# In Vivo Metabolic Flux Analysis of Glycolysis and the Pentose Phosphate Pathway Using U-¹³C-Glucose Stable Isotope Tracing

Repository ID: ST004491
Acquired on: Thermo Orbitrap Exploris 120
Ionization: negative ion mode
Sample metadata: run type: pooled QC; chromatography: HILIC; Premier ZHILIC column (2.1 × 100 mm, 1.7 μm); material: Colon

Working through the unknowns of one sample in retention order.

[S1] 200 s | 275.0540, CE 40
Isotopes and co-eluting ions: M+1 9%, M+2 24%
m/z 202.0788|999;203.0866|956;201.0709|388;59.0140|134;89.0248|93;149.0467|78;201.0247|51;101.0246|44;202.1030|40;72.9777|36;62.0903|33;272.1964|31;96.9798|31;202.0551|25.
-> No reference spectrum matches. No confident formula. Small ions: 149.0467 C6H5N4O-, 89.0248 C3H5O3-, 59.0140 C2H3O2-.

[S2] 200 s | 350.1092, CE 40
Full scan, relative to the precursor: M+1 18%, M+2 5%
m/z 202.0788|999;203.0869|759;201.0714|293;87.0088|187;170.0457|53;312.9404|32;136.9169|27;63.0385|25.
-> Ion formula probably C13H20NO10-.

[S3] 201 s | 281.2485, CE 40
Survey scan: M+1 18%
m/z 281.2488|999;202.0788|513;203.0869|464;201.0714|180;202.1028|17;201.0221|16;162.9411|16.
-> The ion is C18H33O2-. Some main peaks are unassigned, so the spectrum may be mixed.

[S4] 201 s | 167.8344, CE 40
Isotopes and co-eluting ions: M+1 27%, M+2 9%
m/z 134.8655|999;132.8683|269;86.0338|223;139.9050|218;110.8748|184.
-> Reads as inorganic or metal-containing ion.

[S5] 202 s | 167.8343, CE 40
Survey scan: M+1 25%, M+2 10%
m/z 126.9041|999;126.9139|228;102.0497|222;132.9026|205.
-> Reads as inorganic or metal-containing ion.

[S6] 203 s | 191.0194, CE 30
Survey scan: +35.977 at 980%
m/z 144.8669|999;111.0091|849 (C5H3O3- (CH4O4 lost));87.0091|441 (C3H3O3-);112.9883|340 (C4HO4- (C2H6O3 lost));131.9731|310;85.0295|308 (C4H5O2-);191.0203|300 (C6H7O7- precursor);99.0092|237 (C4H3O3- (C2H4O4 lost));71.0138|204 (C3H3O2-);61.9884|200;154.9159|200;59.0140|191 (C2H3O2-);145.8650|176.
-> The ion is C6H7O7-.

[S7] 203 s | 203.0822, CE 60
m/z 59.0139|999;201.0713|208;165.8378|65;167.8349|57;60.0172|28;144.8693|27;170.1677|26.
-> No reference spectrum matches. Formula candidates: C11H11N2O2- (score 0.32, explains 41%). Small ions: 59.0139 C2H3O2-. The spectrum may be mixed.

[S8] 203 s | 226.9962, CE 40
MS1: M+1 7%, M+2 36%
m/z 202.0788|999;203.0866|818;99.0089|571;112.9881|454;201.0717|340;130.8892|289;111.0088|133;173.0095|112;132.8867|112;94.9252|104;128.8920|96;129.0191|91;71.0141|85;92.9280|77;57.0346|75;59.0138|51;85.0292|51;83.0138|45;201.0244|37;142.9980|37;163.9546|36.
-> The ion is C6H8ClO7-. Another ion of the same compound would help confirm this. Some main peaks are unassigned, so the spectrum may be mixed.

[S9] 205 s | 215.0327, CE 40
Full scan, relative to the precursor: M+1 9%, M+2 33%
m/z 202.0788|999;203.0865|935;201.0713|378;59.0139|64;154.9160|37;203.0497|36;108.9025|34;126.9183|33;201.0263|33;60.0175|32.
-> Ion formula probably C6H12ClO6-. Another ion of the same compound would help confirm this. Some main peaks are unassigned, so the spectrum may be mixed.

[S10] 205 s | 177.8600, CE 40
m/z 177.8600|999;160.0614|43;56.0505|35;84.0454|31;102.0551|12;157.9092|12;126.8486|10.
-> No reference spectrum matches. No confident formula.

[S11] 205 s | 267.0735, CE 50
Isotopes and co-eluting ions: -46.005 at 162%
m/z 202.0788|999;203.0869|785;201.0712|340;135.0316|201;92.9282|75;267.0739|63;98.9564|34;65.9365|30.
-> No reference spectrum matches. No confident formula. Losses from the precursor: C5H8O4 to 135.0316. Small ions: 135.0316 C5H3N4O-.

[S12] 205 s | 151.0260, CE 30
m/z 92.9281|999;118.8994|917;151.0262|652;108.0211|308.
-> The ion is C5H3N4O2-.

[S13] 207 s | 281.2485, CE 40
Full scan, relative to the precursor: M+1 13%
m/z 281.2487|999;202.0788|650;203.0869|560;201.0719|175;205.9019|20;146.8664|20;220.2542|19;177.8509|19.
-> The ion is C18H33O2-. Some main peaks are unassigned, so the spectrum may be mixed.

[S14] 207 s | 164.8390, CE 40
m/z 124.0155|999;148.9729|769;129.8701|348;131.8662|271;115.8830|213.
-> Reads as inorganic or metal-containing ion.

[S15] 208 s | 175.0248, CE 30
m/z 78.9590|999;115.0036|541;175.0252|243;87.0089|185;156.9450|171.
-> The ion is C6H7O6-. The spectrum may be mixed.

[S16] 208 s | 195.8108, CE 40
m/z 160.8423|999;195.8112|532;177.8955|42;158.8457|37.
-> Reads as inorganic or metal-containing ion.

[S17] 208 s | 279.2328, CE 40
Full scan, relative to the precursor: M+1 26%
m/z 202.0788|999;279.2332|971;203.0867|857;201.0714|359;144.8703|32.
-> Ion formula probably C18H31O2-. Some main peaks are unassigned, so the spectrum may be mixed.

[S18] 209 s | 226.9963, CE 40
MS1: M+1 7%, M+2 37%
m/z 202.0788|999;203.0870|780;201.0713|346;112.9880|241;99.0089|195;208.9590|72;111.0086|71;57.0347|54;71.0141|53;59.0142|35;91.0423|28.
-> The ion is C6H8ClO7-. Another ion of the same compound would help confirm this. Some main peaks are unassigned, so the spectrum may be mixed.

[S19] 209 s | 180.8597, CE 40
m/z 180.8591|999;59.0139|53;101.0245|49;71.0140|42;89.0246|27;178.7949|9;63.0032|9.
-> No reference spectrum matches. No confident formula.
